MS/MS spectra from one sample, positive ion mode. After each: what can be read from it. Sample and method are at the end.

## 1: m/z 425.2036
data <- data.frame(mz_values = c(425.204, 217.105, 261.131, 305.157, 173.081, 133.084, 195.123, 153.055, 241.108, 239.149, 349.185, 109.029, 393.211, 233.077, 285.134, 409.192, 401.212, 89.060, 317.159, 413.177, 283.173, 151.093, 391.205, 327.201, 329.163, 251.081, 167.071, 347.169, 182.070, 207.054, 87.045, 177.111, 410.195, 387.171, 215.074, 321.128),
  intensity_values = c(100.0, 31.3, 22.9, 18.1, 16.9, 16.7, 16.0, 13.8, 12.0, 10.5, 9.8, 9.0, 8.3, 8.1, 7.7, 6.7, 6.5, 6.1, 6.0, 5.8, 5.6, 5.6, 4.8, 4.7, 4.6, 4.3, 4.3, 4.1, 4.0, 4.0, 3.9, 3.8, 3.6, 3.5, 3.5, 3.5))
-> By mass alone: 89.060 C4H9O2+, 87.045 C4H7O2+. Commonly read as 89.060 (polyethylene glycol unit), though other structures fit. No formula scored well. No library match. Observed at 183 s.

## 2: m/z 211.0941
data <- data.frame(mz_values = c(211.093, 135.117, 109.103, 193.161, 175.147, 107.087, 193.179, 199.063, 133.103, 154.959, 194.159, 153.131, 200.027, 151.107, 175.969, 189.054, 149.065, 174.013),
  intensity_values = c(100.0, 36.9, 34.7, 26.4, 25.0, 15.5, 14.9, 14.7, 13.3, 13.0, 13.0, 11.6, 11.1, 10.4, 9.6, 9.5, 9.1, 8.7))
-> By mass alone: 109.103 C8H13+. No formula scored well. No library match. Observed at 187 s.

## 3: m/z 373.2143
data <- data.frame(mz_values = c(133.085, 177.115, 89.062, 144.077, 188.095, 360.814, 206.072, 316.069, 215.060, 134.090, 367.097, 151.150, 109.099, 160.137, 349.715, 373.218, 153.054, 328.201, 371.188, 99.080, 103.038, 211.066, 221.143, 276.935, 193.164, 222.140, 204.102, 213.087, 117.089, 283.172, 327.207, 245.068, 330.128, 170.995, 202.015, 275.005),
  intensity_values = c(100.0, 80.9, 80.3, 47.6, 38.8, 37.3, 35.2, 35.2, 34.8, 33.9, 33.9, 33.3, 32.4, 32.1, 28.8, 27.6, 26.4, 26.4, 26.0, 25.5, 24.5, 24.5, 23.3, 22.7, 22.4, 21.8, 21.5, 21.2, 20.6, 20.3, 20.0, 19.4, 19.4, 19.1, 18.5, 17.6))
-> Losses from the precursor: CH2O2 to 327.207. By mass alone: 151.150 C11H19+, 103.038 C4H7O3+. No formula scored well. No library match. Observed at 190 s.

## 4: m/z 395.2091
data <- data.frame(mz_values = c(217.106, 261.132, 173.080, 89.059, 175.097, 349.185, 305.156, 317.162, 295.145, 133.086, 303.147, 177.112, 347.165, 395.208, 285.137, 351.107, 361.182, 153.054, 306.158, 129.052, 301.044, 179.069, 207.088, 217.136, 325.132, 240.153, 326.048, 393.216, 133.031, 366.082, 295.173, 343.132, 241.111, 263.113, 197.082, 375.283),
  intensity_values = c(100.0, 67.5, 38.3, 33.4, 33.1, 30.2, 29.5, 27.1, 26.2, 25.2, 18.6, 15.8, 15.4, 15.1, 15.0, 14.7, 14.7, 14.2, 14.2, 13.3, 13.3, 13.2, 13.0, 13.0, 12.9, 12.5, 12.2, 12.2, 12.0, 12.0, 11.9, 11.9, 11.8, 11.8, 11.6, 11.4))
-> Losses from the precursor: C6H6 to 317.162. By mass alone: 89.059 C4H9O2+. Commonly read as 89.059 (polyethylene glycol unit), though other structures fit. No formula scored well. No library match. Observed at 180 s.

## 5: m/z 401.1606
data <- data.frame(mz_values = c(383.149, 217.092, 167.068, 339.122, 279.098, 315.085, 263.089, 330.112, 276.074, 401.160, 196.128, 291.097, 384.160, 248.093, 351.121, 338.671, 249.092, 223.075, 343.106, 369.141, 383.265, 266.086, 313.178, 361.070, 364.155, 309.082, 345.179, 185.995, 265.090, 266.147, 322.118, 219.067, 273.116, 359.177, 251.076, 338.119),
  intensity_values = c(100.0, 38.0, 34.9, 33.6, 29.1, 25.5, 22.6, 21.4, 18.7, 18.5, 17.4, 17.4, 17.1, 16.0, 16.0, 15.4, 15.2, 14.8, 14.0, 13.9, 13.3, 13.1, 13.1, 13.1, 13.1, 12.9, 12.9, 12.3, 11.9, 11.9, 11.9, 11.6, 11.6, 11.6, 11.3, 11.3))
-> Ion formula probably C22H25O7+. This scan alone may not settle the call. Observed at 186 s.

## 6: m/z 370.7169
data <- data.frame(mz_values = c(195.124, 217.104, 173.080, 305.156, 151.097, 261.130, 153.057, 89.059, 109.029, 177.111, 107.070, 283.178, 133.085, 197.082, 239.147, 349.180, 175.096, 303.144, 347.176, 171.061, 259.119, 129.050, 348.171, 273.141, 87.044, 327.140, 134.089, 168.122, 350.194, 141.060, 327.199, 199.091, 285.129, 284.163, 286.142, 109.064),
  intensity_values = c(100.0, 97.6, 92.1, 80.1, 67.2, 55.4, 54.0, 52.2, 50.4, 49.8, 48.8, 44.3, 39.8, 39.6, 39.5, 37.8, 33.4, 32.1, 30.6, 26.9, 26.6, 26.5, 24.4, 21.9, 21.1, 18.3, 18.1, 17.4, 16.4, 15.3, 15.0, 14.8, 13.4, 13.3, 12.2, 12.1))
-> By mass alone: 107.070 C4H11O3+, 89.059 C4H9O2+, 87.044 C4H7O2+. Commonly read as 89.059 (polyethylene glycol unit), though other structures fit. No formula scored well. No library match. Observed at 171 s.

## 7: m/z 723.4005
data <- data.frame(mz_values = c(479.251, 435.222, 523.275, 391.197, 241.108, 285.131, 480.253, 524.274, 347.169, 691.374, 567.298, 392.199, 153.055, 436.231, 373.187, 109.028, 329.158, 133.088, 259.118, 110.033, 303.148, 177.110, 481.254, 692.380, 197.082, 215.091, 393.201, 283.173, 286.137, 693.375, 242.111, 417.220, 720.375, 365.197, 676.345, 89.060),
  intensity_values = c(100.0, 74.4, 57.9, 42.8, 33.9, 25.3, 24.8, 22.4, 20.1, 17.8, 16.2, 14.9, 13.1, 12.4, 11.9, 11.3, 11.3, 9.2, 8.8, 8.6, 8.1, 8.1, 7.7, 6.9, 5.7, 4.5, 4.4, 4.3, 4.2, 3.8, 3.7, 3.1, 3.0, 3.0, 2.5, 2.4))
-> Losses from the precursor: CH4O to 691.374. By mass alone: 110.033 C4H4N3O+. No formula scored well. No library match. Observed at 176 s.

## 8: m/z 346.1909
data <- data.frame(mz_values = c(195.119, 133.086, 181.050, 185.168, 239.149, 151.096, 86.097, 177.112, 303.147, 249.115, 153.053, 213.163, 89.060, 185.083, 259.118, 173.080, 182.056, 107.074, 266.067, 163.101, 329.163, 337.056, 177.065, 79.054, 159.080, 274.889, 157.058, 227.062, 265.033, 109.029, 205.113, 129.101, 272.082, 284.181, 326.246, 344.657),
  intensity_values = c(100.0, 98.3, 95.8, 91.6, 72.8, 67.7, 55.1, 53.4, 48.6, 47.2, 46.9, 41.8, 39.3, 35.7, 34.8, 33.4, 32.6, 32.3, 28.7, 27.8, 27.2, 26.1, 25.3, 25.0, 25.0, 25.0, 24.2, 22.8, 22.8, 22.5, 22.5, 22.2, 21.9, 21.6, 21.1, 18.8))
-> Losses from the precursor: NH3 to 329.163. By mass alone: 89.060 C4H9O2+, 86.097 C5H12N+. Commonly read as 89.060 (polyethylene glycol unit), 86.097 (leucine or isoleucine immonium), though other structures fit. No formula scored well. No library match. Observed at 173 s.

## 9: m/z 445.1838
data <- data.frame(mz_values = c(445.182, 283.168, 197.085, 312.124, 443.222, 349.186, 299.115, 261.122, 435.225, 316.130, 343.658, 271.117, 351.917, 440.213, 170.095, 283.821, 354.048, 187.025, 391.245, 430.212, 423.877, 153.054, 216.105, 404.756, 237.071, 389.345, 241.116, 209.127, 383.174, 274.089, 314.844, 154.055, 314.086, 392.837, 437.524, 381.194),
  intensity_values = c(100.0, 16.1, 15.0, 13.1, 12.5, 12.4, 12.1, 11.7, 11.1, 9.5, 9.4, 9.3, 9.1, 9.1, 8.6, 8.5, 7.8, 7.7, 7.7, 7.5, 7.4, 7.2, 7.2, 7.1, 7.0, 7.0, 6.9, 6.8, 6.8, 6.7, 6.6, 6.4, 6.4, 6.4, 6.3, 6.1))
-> Ion formula probably C22H30NaO8+. Another ion of the same compound would help confirm this. Observed at 189 s.

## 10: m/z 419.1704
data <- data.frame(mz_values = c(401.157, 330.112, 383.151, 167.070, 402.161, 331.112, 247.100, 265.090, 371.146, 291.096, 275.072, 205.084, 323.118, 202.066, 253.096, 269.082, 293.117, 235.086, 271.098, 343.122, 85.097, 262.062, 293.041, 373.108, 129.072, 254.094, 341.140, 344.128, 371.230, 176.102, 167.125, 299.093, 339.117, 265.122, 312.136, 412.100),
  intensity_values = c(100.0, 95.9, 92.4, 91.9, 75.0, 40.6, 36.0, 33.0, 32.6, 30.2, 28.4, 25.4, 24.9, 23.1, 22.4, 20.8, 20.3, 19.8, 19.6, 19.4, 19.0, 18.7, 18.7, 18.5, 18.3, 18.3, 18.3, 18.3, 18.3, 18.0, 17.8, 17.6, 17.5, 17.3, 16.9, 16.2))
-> [M+H]+ of C22H26O8; probably syringaresinol, COc1cc(C2OCC3C(c4cc(OC)c(O)c(OC)c4)OCC23)cc(OC)c1O or a near isomer. This scan alone may not settle the call. Observed at 186 s.
Possible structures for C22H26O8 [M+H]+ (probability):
  syringaresinol, COc1cc(C2OCC3C(c4cc(OC)c(O)c(OC)c4)OCC23)cc(OC)c1O (0.15)
  other (0.85)
Assigned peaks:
  167.070 = C9H11O3+
  205.084 = C12H13O3+
  265.090 = C10H17O8+ (loss of C12H10)
  265.122 = C18H17O2+ (loss of C4H10O6)
  269.082 = C16H13O4+ (loss of C6H14O4)
  271.098 = C16H15O4+ (loss of C6H12O4)
  293.117 = C19H17O3+ (loss of C3H10O5)
  299.093 = C17H15O5+ (loss of C5H12O3)
  341.140 = C20H21O5+ (loss of C2H6O3)
  343.122 = C19H19O6+ (loss of C3H8O2)
  371.146 = C21H23O6+ (loss of CH4O2)
  383.151 = C22H23O6+ (loss of 2 H2O)
  401.157 = C22H25O7+ (loss of H2O)

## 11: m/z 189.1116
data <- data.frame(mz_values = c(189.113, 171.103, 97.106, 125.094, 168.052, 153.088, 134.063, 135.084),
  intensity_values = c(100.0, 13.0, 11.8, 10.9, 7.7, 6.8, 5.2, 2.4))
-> Composition C9H17O4+; not identified further. This scan alone may not settle the call. Observed at 187 s.

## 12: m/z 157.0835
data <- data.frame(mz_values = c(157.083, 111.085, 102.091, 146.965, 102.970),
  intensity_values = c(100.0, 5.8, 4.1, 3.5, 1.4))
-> Ion formula probably C6H14NaO3+. Another ion of the same compound would help confirm this. Observed at 190 s.

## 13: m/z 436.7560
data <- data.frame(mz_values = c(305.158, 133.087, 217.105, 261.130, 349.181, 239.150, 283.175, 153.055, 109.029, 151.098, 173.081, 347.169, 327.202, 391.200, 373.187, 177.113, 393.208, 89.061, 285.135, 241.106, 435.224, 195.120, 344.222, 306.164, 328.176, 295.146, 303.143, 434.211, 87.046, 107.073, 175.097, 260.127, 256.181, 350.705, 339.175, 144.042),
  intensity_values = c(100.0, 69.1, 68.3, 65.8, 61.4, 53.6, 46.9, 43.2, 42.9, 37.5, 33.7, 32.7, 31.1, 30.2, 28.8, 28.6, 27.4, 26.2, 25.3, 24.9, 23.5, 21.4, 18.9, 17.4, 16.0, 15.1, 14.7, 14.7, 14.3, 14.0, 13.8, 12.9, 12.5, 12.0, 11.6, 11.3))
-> By mass alone: 89.061 C4H9O2+, 87.046 C4H7O2+. Commonly read as 89.061 (polyethylene glycol unit), though other structures fit. No formula scored well. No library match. Observed at 183 s.

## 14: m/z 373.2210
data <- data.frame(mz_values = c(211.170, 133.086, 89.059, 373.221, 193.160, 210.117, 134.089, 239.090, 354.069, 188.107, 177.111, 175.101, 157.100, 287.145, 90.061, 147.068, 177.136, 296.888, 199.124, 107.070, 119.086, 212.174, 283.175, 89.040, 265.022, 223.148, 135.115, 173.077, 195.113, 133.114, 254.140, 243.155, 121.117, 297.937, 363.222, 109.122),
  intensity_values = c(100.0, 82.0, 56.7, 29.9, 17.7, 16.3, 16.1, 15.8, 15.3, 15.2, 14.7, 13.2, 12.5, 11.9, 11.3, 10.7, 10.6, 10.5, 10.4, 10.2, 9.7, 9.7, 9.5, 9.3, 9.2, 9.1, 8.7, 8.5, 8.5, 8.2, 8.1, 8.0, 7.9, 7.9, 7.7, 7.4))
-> Ion C19H33O7+, likely [M+H]+ of C19H32O7; structure open. This scan alone may not settle the call. Observed at 189 s.
Assigned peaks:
  89.040 = C7H5+
  89.059 = C4H9O2+
  107.070 = C4H11O3+
  119.086 = C9H11+
  133.086 = C6H13O3+
  135.115 = C10H15+
  157.100 = C12H13+
  177.111 = C8H17O4+ (loss of C11H16O3)
  193.160 = C13H21O+ (loss of C6H12O6)
  211.170 = C13H23O2+ (loss of C6H10O5)
  223.148 = C17H19+ (loss of C2H14O7)
  283.175 = C12H27O7+ (loss of C7H6)
  373.221 = C19H33O7+ precursor

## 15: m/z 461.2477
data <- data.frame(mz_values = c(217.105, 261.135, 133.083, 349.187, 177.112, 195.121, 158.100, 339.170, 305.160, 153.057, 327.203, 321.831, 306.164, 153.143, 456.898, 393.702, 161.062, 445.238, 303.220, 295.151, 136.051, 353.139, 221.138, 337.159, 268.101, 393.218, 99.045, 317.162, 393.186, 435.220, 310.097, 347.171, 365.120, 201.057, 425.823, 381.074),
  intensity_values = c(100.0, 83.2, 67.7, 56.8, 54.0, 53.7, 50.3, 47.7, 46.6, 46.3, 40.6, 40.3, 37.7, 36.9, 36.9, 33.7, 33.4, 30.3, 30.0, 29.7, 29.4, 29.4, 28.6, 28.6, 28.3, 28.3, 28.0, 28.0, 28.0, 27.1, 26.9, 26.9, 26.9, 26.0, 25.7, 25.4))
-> Losses from the precursor: C5H8 to 393.186. No formula scored well. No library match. Observed at 190 s.

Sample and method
Source: Homo sapiens
Instrument: maXis
Preparation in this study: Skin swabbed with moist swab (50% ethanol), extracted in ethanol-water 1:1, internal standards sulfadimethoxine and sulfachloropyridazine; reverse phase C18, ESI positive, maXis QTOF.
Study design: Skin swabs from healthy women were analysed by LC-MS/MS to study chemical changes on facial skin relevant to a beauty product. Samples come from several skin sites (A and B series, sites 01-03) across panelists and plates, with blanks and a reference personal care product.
Run details: clinical group: healthy; extract: ethanol-water 1:1; material: facial skin swab; method: C18 reverse phase, ESI positive, maXis
Title: Shiseido skin samples
